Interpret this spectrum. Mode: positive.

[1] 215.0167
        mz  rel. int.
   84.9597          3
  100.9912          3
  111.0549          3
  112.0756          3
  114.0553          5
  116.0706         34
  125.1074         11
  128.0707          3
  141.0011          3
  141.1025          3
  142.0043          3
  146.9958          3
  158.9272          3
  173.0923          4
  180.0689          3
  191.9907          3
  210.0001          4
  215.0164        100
Reads as inorganic or metal-containing ion. This scan alone may not settle the call. Estimated probability 0.78. RT 0.5 min.

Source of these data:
Organism: Cucumis melo
MS platform: q-exactive
Material: leaf
Treatment: untreated seeds (control)
Time: 45 days plant
Study: Bacterized plants 2 - control and 3610
Repository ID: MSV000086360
